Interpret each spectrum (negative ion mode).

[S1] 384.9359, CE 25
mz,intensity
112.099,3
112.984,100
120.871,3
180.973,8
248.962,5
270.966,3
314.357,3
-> Likely salt cluster ion: C6O6F9Na2-. Confidence 0.96. Retention 918 s.

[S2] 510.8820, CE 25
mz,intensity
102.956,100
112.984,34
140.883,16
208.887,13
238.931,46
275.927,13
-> Likely inorganic or metal-containing ion. Confidence 0.80. Retention 918 s.

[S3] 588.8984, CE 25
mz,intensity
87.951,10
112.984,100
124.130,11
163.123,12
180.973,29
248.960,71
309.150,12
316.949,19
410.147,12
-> Likely inorganic or metal-containing ion. Confidence 0.80. Retention 918 s.

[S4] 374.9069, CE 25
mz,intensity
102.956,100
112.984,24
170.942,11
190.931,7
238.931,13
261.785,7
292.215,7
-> Likely salt cluster ion: C5H5O10ClNa5-. Confidence 0.97. Retention 918 s.

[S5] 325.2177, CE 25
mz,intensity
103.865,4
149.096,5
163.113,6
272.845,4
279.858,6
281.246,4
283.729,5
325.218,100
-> Ion formula C22H29O2-; adduct and structure open. A better scan would help confirm this. Retention 919 s.

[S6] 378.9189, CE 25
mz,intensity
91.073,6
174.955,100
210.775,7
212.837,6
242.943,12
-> Likely inorganic or metal-containing ion. Confidence 0.65. Retention 919 s.

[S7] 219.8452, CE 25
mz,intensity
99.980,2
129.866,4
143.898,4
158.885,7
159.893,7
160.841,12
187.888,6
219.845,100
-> Likely inorganic or metal-containing ion. Confidence 0.80. Retention 919 s.

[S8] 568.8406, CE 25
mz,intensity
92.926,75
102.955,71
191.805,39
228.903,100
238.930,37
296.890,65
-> Likely inorganic or metal-containing ion. Confidence 0.80. Retention 919 s.

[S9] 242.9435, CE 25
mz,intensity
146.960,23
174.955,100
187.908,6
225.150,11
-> Likely inorganic or metal-containing ion. A better scan would help confirm this. Confidence 0.78. The spectrum may be mixed. Retention 919 s.

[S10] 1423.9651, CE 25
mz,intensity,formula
85.900,30,
123.885,28,
152.994,77,
253.217,80,C16H29O2-
279.233,100,C18H31O2-
281.248,93,C18H33O2-
377.087,35,
384.030,36,
415.226,63,C21H36O6P-
-> Best ion formula, uncertain: C79H141O17P2-. A better scan would help confirm this. Confidence 0.74. Retention 920 s.

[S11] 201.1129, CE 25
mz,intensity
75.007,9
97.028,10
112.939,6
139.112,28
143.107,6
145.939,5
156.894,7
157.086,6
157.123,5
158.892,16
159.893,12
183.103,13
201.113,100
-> Best ion formula, uncertain: C10H17O4-. A better scan would help confirm this. Retention 920 s.

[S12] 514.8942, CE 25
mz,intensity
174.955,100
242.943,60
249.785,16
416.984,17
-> Likely inorganic or metal-containing ion. Confidence 0.65. Retention 920 s.

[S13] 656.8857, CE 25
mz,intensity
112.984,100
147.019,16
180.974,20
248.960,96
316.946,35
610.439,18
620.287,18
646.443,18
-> Likely inorganic or metal-containing ion. Confidence 0.80. Retention 920 s.

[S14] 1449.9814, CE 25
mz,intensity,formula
152.995,55,C3H6O5P-
248.809,21,
279.234,100,C18H31O2-
281.250,71,C18H33O2-
310.874,22,
315.297,19,
415.225,43,C21H36O6P-
537.369,22,
619.637,23,
697.490,32,
924.210,22,
1040.886,27,
1093.082,24,
-> Best ion formula, uncertain: C81H143O17P2-. A better scan would help confirm this. Confidence 0.70. Retention 922 s.

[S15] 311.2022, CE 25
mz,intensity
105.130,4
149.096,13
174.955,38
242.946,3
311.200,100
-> Best ion formula, uncertain: C21H27O2-. A better scan would help confirm this. Retention 923 s.

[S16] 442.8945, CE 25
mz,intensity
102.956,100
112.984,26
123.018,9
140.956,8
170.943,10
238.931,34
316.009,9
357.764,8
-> Likely inorganic or metal-containing ion. Confidence 0.80. Retention 923 s.

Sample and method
Source: Homo sapiens
MS platform: Thermo Q Exactive Orbitrap
Sample metadata: medium: DMEM with 10% fetal bovine serum; extract: methanol-chloroform lipid extraction; method: negative ion mode; material: renal cancer cells; strain: RCC4; genotype: STBD1 knockdown (shSTBD1)
Dataset: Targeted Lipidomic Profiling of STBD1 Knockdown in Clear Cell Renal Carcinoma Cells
